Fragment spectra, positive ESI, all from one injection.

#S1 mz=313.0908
95.0889 6
105.0331 18 C7H5O+
106.0367 13
109.0853 7
113.9628 6
149.0601 100 C9H9O2+
150.0629 6
171.1055 7
185.0840 6
231.0583 6
241.1151 6
263.0343 7
271.2399 9
285.9877 7
-> Best ion formula, uncertain: C14H17O8+. The call may need more than this one scan. (p = 0.51). Eluted at 2.0 min.

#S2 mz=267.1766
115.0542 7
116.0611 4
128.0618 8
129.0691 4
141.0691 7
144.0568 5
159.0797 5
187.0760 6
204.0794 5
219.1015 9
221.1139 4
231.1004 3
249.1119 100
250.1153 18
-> Probably not a sample metabolite as such: calcium adduct ion, CaC13H27N2O+. (p = 0.50). Eluted at 2.7 min.

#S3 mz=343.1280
105.0337 11 C7H5O+
106.0349 5
109.0277 4 C6H5O2+
125.0233 5 C6H5O3+
127.0403 7
140.0460 4
156.0761 4
163.0748 31 C10H11O2+
181.0500 100
182.0527 13
199.0576 19
325.0917 19
341.0917 5
341.1869 5
-> Best ion formula, uncertain: C13H24N2NaO5S+. The call may need more than this one scan. (p = 0.53). Eluted at 2.8 min.

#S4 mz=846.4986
107.0849 11 C8H11+
119.0864 67 C9H11+
135.0802 25 C9H11O+
281.1395 7 C16H17N4O+
397.1957 5
415.2112 100
416.2145 37
417.2204 7
432.2374 24
433.2393 8
435.1900 7 C30H27O3+
437.1928 98 C27H25N4O2+
438.1994 13 C29H28NO3+
843.3396 6
-> [2M+NH4]+ of C27H30N2O2; a weak lead is Asimadoline, CN(C(=O)C(c1ccccc1)c1ccccc1)C(CN1CCC(O)C1)c1ccccc1 or something close to it. Another ion of the same compound would help confirm this. (p = 0.56). Eluted at 5.2 min.

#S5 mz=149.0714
79.0675 4
104.9530 4
105.0330 100 C7H5O+
106.0348 11
131.9688 4
147.1152 4
-> Best ion formula, uncertain: C8H9N2O+. (p = 0.55). Eluted at 5.3 min.
Structure candidates for C8H8N2O [M+H]+, most likely first: 2-hydrazinylidene-1-phenylethanone, NN=CC(=O)c1ccccc1 0.11 | something else 0.89

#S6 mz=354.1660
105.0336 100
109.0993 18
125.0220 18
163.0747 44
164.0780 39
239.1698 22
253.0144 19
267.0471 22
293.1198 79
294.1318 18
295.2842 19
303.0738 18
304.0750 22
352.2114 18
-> Best ion formula, uncertain: C21H24NO4+. This scan alone may not settle the call. Eluted at 6.1 min.

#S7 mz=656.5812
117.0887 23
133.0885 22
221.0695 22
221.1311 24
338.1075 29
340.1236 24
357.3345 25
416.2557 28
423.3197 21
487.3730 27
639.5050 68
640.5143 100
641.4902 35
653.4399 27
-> Best ion formula, uncertain: C39H78NO6+. Eluted at 7.9 min.

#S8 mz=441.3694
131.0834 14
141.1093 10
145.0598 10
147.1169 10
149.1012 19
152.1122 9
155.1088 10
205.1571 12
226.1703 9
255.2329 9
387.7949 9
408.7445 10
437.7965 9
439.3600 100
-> Best ion formula, uncertain: C30H49O2+. This scan alone may not settle the call. Eluted at 8.3 min.

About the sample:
Species: Homo sapiens
Instrument: maXis
Material: skin swab
Project: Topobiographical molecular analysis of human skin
